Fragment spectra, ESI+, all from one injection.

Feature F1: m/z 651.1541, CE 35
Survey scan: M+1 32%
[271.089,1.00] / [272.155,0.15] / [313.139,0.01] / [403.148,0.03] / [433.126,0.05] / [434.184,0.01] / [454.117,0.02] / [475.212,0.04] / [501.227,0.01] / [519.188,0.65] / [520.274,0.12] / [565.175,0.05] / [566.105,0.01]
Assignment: Ion formula C29H31O17+; adduct and structure open. This scan alone may not settle the call. Some main peaks are unassigned, so the spectrum may be mixed. Eluted at 50.0 min.

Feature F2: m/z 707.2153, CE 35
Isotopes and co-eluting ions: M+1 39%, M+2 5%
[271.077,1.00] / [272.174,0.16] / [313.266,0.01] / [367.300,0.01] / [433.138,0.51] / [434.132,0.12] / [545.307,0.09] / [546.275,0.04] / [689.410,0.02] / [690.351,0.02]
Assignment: Best ion formula, uncertain: C33H39O17+. This scan alone may not settle the call. Eluted at 50.2 min.
Assigned peaks: 271.077: C19H11O2+

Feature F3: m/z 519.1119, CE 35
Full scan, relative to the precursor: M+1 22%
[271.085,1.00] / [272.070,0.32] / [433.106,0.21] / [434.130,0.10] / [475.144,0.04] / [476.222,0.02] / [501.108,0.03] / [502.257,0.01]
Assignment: Best ion formula, uncertain: C24H23O13+. This scan alone may not settle the call. Some main peaks are unassigned, so the spectrum may be mixed. Eluted at 50.2 min.

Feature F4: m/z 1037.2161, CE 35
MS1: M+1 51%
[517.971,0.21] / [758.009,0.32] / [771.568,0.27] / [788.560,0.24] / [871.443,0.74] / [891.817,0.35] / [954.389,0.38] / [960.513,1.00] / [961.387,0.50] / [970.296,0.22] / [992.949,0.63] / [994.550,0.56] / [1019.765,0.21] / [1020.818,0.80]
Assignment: Best ion formula, uncertain: C48H45O26+. This scan alone may not settle the call. Some main peaks are unassigned, so the spectrum may be mixed. Eluted at 50.0 min.

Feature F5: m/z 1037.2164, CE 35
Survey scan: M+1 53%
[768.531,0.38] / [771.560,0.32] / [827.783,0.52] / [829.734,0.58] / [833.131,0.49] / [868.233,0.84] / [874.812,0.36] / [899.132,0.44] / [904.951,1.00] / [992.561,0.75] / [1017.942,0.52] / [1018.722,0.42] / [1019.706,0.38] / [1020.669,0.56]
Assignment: Best ion formula, uncertain: C48H45O26+. This scan alone may not settle the call. Some main peaks are unassigned, so the spectrum may be mixed. Eluted at 50.0 min.

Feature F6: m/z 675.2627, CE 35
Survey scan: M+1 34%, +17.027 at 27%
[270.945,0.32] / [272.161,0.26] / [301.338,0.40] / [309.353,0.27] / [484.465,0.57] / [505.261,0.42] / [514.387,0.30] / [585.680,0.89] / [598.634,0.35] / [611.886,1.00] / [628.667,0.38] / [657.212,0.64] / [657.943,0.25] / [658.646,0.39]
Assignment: Best ion formula, uncertain: C32H44NaO14+. Some main peaks are unassigned, so the spectrum may be mixed. Eluted at 49.7 min.

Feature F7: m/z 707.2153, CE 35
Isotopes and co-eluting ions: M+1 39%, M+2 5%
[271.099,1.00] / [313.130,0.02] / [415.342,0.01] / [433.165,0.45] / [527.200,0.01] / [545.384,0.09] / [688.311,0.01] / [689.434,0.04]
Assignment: Best ion formula, uncertain: C33H39O17+. This scan alone may not settle the call. Eluted at 50.2 min.

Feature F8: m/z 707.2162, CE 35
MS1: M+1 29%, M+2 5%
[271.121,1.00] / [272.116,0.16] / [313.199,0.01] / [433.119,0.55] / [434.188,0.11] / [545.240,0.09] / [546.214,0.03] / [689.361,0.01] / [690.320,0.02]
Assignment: Best ion formula, uncertain: C33H39O17+. This scan alone may not settle the call. Some main peaks are unassigned, so the spectrum may be mixed. Eluted at 50.3 min.

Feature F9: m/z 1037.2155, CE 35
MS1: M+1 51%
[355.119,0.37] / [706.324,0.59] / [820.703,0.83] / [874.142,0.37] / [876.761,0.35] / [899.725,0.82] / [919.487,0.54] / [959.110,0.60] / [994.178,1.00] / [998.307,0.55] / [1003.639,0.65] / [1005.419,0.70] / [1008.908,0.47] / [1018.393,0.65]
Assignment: Best ion formula, uncertain: C48H45O26+. This scan alone may not settle the call. Some main peaks are unassigned, so the spectrum may be mixed. Eluted at 50.0 min.

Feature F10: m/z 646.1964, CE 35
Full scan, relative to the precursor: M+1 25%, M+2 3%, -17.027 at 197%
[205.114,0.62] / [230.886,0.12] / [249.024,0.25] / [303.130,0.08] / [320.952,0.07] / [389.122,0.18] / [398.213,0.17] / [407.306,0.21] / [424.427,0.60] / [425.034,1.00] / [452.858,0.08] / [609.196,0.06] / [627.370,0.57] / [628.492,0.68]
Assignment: Best ion formula, uncertain: C27H36NO17+. Some main peaks are unassigned, so the spectrum may be mixed. Eluted at 49.6 min.

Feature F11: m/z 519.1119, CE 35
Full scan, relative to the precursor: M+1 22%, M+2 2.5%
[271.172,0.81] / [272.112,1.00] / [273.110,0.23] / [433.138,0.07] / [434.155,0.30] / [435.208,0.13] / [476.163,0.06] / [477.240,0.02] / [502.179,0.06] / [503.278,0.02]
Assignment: Best ion formula, uncertain: C24H23O13+. This scan alone may not settle the call. Some main peaks are unassigned, so the spectrum may be mixed. Eluted at 50.0 min.

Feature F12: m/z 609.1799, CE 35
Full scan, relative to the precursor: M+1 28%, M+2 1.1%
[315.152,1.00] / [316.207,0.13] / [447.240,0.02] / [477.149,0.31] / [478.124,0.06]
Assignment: Best ion formula, uncertain: C28H33O15+. This scan alone may not settle the call. Some main peaks are unassigned, so the spectrum may be mixed. Eluted at 49.9 min.

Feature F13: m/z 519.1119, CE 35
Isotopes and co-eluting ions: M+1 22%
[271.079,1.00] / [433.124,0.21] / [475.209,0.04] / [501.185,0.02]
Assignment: Best ion formula, uncertain: C24H23O13+. This scan alone may not settle the call. Eluted at 50.2 min.

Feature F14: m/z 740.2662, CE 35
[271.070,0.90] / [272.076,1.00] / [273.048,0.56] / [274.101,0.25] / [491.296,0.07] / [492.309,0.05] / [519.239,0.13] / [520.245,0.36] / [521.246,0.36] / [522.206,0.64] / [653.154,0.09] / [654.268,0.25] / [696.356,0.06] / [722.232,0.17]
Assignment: Candidate ion formulas, none certain: C36H42N3O14+ 0.16. The spectrum may be mixed. Eluted at 49.3 min.

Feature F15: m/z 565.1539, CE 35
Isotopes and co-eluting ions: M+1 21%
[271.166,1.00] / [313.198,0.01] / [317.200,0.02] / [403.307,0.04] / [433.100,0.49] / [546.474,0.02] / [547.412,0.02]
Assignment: Best ion formula, uncertain: C26H29O14+. This scan alone may not settle the call. Some main peaks are unassigned, so the spectrum may be mixed. Eluted at 49.3 min.

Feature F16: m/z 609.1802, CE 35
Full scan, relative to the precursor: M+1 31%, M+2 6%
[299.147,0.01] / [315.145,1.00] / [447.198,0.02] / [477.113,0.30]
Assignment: Best ion formula, uncertain: C28H33O15+. This scan alone may not settle the call. Eluted at 49.8 min.
Assigned peaks: 315.145: C15H23O7+

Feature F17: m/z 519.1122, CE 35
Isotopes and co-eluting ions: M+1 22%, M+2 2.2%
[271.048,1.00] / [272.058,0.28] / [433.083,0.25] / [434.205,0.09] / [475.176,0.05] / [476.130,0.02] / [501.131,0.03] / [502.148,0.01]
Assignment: Candidate ion formulas, none certain: C18H24N4O12P+ 0.11. Eluted at 49.9 min.

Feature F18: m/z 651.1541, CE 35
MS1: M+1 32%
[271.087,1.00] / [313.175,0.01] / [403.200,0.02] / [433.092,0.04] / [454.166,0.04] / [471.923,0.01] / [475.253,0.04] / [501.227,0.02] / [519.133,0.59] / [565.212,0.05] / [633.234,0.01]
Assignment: Ion formula C29H31O17+; adduct and structure open. This scan alone may not settle the call. Some main peaks are unassigned, so the spectrum may be mixed. Eluted at 50.0 min.

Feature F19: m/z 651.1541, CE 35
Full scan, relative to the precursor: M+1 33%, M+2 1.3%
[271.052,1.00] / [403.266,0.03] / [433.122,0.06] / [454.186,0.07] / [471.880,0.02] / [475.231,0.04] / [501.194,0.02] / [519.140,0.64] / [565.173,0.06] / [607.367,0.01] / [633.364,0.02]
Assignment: Ion formula C29H31O17+; adduct and structure open. This scan alone may not settle the call. Eluted at 50.0 min.

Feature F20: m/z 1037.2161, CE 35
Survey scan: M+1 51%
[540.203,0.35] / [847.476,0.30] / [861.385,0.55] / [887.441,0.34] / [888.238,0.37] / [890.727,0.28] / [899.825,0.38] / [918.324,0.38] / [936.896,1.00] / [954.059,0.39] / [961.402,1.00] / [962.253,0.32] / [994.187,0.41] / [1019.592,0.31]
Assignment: Best ion formula, uncertain: C48H45O26+. This scan alone may not settle the call. Some main peaks are unassigned, so the spectrum may be mixed. Eluted at 50.0 min.

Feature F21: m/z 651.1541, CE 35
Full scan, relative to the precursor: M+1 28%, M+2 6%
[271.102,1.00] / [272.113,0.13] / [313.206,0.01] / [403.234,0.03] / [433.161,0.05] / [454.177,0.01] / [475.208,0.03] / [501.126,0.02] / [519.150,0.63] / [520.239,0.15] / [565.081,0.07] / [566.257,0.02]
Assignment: Ion formula C29H31O17+; adduct and structure open. This scan alone may not settle the call. Eluted at 50.1 min.
Assigned peaks: 271.102: C9H19O9+ | 519.150: C25H27O12+ (C4H4O5 lost) | 565.081: C24H21O16+ (C5H10O lost)

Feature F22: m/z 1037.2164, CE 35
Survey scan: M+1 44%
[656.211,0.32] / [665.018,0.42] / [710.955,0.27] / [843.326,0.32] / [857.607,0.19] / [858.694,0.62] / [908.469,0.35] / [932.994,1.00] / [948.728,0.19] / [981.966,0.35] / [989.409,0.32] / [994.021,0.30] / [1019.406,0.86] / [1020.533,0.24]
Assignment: Best ion formula, uncertain: C48H45O26+. This scan alone may not settle the call. Some main peaks are unassigned, so the spectrum may be mixed. Eluted at 50.1 min.

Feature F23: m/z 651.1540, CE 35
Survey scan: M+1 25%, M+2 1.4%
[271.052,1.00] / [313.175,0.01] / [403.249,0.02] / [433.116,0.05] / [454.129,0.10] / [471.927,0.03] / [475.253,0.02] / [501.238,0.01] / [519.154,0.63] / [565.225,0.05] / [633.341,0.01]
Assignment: Ion formula C29H31O17+; adduct and structure open. This scan alone may not settle the call. Eluted at 49.9 min.

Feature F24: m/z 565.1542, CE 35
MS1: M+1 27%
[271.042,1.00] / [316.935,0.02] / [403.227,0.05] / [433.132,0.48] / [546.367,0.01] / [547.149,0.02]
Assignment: Best ion formula, uncertain: C26H29O14+. This scan alone may not settle the call. Some main peaks are unassigned, so the spectrum may be mixed. Eluted at 49.4 min.

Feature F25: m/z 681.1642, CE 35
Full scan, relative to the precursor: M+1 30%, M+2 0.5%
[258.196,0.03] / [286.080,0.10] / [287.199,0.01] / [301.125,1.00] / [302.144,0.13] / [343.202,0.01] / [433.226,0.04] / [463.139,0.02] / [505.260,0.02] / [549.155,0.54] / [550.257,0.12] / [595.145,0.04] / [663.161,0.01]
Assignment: Best ion formula, uncertain: C30H33O18+. This scan alone may not settle the call. Eluted at 49.1 min.

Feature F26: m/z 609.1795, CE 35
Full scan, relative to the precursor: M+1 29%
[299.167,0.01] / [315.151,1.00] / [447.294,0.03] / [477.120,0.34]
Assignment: Best ion formula, uncertain: C28H33O15+. This scan alone may not settle the call. Some main peaks are unassigned, so the spectrum may be mixed. Eluted at 49.7 min.

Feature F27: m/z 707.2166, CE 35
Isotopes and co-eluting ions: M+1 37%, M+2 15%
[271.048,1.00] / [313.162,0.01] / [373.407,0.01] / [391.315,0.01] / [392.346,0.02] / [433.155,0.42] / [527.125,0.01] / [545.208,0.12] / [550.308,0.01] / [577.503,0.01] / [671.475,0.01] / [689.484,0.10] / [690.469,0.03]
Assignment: Best ion formula, uncertain: C33H39O17+. This scan alone may not settle the call. Some main peaks are unassigned, so the spectrum may be mixed. Eluted at 50.2 min.

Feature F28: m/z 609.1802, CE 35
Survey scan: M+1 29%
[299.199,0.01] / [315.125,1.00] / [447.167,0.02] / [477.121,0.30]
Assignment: Best ion formula, uncertain: C28H33O15+. This scan alone may not settle the call. Eluted at 49.8 min.

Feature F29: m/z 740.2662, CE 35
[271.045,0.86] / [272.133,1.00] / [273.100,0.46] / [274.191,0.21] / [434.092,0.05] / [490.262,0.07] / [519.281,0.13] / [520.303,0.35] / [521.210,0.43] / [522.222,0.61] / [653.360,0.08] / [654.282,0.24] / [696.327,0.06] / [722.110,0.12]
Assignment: Candidate ion formulas, none certain: C37H46N3O9S2+ 0.13. The spectrum may be mixed. Eluted at 49.2 min.

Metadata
Listed for the study as a whole: Petroselinum crispum, blank sample
MS platform: LTQ-FT (Thermo Fisher Scientific)
Sample metadata: treatment: cultivation shelf grown; organism: Petroselinum crispum; tissue: root
Project: LC-MS analysis of parsley
